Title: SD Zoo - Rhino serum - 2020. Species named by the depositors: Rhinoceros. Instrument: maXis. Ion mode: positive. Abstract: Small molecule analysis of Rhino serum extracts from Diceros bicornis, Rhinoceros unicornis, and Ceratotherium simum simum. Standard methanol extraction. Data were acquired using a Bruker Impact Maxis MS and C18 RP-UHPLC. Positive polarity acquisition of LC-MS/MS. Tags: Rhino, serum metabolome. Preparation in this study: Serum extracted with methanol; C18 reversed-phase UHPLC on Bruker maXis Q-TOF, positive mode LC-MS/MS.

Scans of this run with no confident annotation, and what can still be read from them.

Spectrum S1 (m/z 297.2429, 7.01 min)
m/z 183.1380;100 C11H19O2+ loss of C7H14O|169.1595;31 C11H21O+ loss of C7H12O2|153.1280;56 C10H17O+ loss of C8H16O2|147.1175;59 C11H15+ loss of C7H18O3|135.1175;32 C10H15+ loss of C8H18O3|121.1007;36 C9H13+ loss of C9H20O3|119.0872;17|109.1016;48 C8H13+ loss of C10H20O3|107.0858;42 C8H11+ loss of C10H22O3|105.0711;19 C8H9+ loss of C10H24O3|99.0806;18 C6H11O+ loss of C12H22O2|97.1019;21 C7H13+|97.0649;19 C6H9O+|95.0860;71 C7H11+|93.0703;50 C7H9+|83.0871;17|81.0700;55 C6H9+|79.0550;30 C6H7+.
Result: Composition C18H33O3+; not identified further. (p = 1.00)

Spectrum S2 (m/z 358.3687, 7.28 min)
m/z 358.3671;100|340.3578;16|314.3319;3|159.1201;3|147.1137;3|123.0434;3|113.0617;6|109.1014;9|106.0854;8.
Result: Mass differences fit H2O to 340.3578. By mass alone: 109.1014 C8H13+. No confident formula. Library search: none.

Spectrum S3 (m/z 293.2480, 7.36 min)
m/z 173.1312;13|163.1480;12 C12H19+ loss of C7H14O2|151.1124;14 C10H15O+ loss of C9H18O|149.1342;17 C11H17+ loss of C8H16O2|149.0965;13 C10H13O+ loss of C9H20O|145.1008;21 C11H13+ loss of C8H20O2|135.1185;32|133.1012;14 C10H13+ loss of C9H20O2|131.0858;15 C10H11+ loss of C9H22O2|123.1180;17 C9H15+ loss of C10H18O2|121.1010;34 C9H13+ loss of C10H20O2|109.1021;49 C8H13+ loss of C11H20O2|107.0856;30 C8H11+ loss of C11H22O2|95.0857;86 C7H11+ loss of C12H22O2|93.0709;26 C7H9+|81.0709;100 C6H9+|79.0556;20 C6H7+|67.0567;49.
Result: A weak lead: FA 18:3 methyl ester, C19H32O2, [M+H]+. (p = 0.57)

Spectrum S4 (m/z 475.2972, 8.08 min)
m/z 475.2998;5 C28H44O4P+ (precursor)|419.2318;5|364.1762;17|363.1720;79 C20H28O4P+ loss of C8H16|308.1117;14|307.1114;88 C16H20O4P+ loss of C12H24|252.0492;11|251.0476;100 C12H12O4P+|237.1078;5|197.0787;9|193.0870;7|173.1335;5 C13H17+|107.0857;5 C8H11+.
Result: C28H44O4P+; most likely C28H43O4P as [M+H]+. No structure assigned. Class: Organic phosphoric acids and derivatives. (p = 0.90).
Ranked candidates for C28H43O4P [M+H]+: 30% bis(2,4-ditert-butylphenyl) hydrogen phosphate, CC(C)(C)c1ccc(OP(=O)(O)Oc2ccc(C(C)(C)C)cc2C(C)(C)C)c(C(C)(C)C)c1 | 7% bis(2,6-ditert-butylphenyl) hydrogen phosphate, CC(C)(C)c1cccc(C(C)(C)C)c1OP(=O)(O)Oc1c(C(C)(C)C)cccc1C(C)(C)C | 4% CC(C)(C)CC(C)(C)c1ccc(OP(=O)(O)Oc2ccc(C(C)(C)CC(C)(C)C)cc2)cc1 | 3% bis(3,5-ditert-butylphenyl) hydrogen phosphate, CC(C)(C)c1cc(OP(=O)(O)Oc2cc(C(C)(C)C)cc(C(C)(C)C)c2)cc(C(C)(C)C)c1 | 56% not listed

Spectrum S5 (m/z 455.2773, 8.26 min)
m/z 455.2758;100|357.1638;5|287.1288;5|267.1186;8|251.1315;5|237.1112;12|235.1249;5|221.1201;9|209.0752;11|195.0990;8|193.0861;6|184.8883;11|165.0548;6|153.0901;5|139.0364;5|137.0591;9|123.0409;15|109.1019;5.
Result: By mass alone: 109.1019 C8H13+. No confident formula. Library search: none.

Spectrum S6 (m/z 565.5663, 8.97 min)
m/z 565.5633;11 C36H73N2O2+ (precursor)|327.3379;23 C20H43N2O+|311.3172;15|310.3114;68 C20H40NO+|309.3246;19|299.3040;22|283.2834;13|282.2801;100 C18H36NO+|281.2935;13|279.1576;11|242.8523;7|197.0787;8|193.0855;11|184.8891;14|181.0775;7|164.0782;7|161.0210;7|123.0418;16.
Result: Likely N-[2-(hexadecanoylamino)ethyl]octadecanamide, CCCCCCCCCCCCCCCCCC(=O)NCCNC(=O)CCCCCCCCCCCCCCC or a close isomer (C36H72N2O2, [M+H]+). Class: Fatty Acyls. A better scan would help confirm this. (p = 0.74).
Ranked candidates for C36H72N2O2 [M+H]+: 74% N-[2-(hexadecanoylamino)ethyl]octadecanamide, CCCCCCCCCCCCCCCCCC(=O)NCCNC(=O)CCCCCCCCCCCCCCC | 26% not listed

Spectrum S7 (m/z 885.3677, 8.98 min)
m/z 885.3674;100 C53H59O8P2+ (precursor)|809.3271;9|808.3237;20|807.3204;36 C47H53O8P2+ loss of C6H6|769.2963;7|768.2893;18|767.2944;34|690.2377;15|689.2421;22 C38H43O8P2+ loss of C15H16|650.2095;9|649.2166;24|571.1527;7|495.1521;6|483.3069;6|455.1033;9|221.1158;5|120.0906;7|119.0862;36 C9H11+.
Result: Tentatively CC(C)(c1ccccc1)c1ccc(OP2(=O)OCC3(CO2)COP(=O)(Oc2ccc(C(C)(C)c4ccccc4)cc2C(C)(C)c2ccccc2)OC3)c(C(C)(C)c2ccccc2)c1 (C53H58O8P2, [M+H]+). (p = 0.52).
Ranked candidates for C53H58O8P2 [M+H]+: 52% CC(C)(c1ccccc1)c1ccc(OP2(=O)OCC3(CO2)COP(=O)(Oc2ccc(C(C)(C)c4ccccc4)cc2C(C)(C)c2ccccc2)OC3)c(C(C)(C)c2ccccc2)c1 | 48% not listed

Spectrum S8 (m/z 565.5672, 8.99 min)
m/z 338.2039;6|328.3326;7|327.3377;17 C20H43N2O+|312.3120;8|311.3159;10|310.3104;100 C20H40NO+|309.3255;17|299.3064;32 C18H39N2O+|283.2849;21|282.9823;6|282.2807;82 C18H36NO+|281.2977;21 C18H37N2+|279.1171;8|242.8457;9|237.1129;14|177.0921;6|163.0747;6|123.0388;7.
Result: Likely N-[2-(hexadecanoylamino)ethyl]octadecanamide, CCCCCCCCCCCCCCCCCC(=O)NCCNC(=O)CCCCCCCCCCCCCCC or a close isomer (C36H72N2O2, [M+H]+). (p = 0.71).
Ranked candidates for C36H72N2O2 [M+H]+: 71% N-[2-(hexadecanoylamino)ethyl]octadecanamide, CCCCCCCCCCCCCCCCCC(=O)NCCNC(=O)CCCCCCCCCCCCCCC | 29% not listed

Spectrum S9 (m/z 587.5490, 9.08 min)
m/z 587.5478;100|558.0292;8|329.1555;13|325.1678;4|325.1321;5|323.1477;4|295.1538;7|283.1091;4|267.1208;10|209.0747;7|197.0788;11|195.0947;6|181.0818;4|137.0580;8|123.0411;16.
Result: Ion formula probably C36H72N2NaO2+. This ion alone may not settle the call.

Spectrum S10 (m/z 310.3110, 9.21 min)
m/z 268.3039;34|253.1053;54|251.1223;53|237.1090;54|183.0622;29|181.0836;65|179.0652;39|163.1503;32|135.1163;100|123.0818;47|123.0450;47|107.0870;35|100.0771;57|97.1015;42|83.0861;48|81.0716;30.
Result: Ion formula probably C20H40NO+. May be an in-source fragment. Much of the strong signal is not assigned to this ion.

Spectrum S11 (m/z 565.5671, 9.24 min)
m/z 565.5668;7 C36H73N2O2+ (precursor)|328.3452;5|327.3357;23|311.3120;23|310.3105;100 C20H40NO+|309.3283;17 C20H41N2+|300.3081;7|299.3069;18 C18H39N2O+|283.2816;15|282.2793;87 C18H36NO+|281.2962;18 C18H37N2+|123.0436;5 C7H7O2+.
Result: Likely N-[2-(hexadecanoylamino)ethyl]octadecanamide, CCCCCCCCCCCCCCCCCC(=O)NCCNC(=O)CCCCCCCCCCCCCCC or a close isomer (C36H72N2O2, [M+H]+). Class: Fatty Acyls. (p = 0.72).
Ranked candidates for C36H72N2O2 [M+H]+: 72% N-[2-(hexadecanoylamino)ethyl]octadecanamide, CCCCCCCCCCCCCCCCCC(=O)NCCNC(=O)CCCCCCCCCCCCCCC | 28% not listed

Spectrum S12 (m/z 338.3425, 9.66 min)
m/z 338.3431;59 C22H44NO+ (precursor)|149.1333;71 C11H17+ loss of C11H27NO|135.1175;74 C10H15+|128.1068;34 C7H14NO+|121.1014;60 C9H13+|114.0922;51 C6H12NO+|111.1178;37 C8H15+|111.0808;50 C7H11O+|109.1021;44 C8H13+|107.0862;66 C8H11+|100.0763;39 C5H10NO+|97.1026;77 C7H13+|97.0656;57 C6H9O+|95.0867;70 C7H11+|93.0704;42 C7H9+|83.0864;100 C6H11+|81.0710;50 C6H9+|69.0716;37.
Result: C22H44NO+; most likely C22H43NO as [M+H]+. No structure assigned. Class: Fatty Acyls. (p = 0.96)

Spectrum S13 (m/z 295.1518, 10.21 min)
m/z 295.1497;20 C14H24NaO5+ (precursor)|293.1693;10|293.1388;12|277.1095;5|238.1140;20|237.1089;88|235.1335;13 C14H19O3+ loss of H5NaO2|235.0924;35|221.1115;6|195.1009;31 C9H16NaO3+ loss of C5H8O2|181.0838;13 C8H14NaO3+ loss of C6H10O2|179.0680;100 C8H12NaO3+ loss of C6H12O2|165.0518;6|137.0572;6 C6H10NaO2+ loss of C8H14O3|123.0432;18 C5H8NaO2+ loss of C9H16O3.
Result: Ion formula probably C14H24NaO5+. (p = 0.80).
Ranked candidates for C14H24O5 [M+Na]+: 16% 1,2-bis[(4S)-2,2-dimethyl-1,3-dioxolan-4-yl]but-3-en-2-ol, C=CC(O)(CC1COC(C)(C)O1)C1COC(C)(C)O1 | 84% not listed

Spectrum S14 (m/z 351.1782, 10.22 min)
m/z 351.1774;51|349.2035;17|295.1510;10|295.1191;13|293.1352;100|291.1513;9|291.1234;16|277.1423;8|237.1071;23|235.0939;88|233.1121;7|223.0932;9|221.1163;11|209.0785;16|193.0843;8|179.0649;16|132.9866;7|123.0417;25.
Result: Ion formula probably C17H28NaO6+. A better scan would help confirm this.

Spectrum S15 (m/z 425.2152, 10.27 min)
m/z 425.2104;33|423.2343;21|423.2030;18|295.1521;55 C14H24NaO5+ loss of C6H10O3|293.1345;22|277.1424;16 C14H22NaO4+ loss of C6H12O4|253.1387;26|251.1257;30 C12H20NaO4+ loss of C8H14O4|237.1099;100 C11H18NaO4+ loss of C9H16O4|235.1295;27|209.0818;18 C11H13O4+|197.0785;17 C8H14NaO4+|195.1013;44|193.0847;26 C9H14NaO3+|181.0831;37 C8H14NaO3+|179.0685;33 C8H12NaO3+|123.0424;42 C5H8NaO2+|121.0635;16 C6H10NaO+.
Result: C20H34NaO8+; most likely C20H34O8 as [M+Na]+. No structure assigned. (p = 0.88)
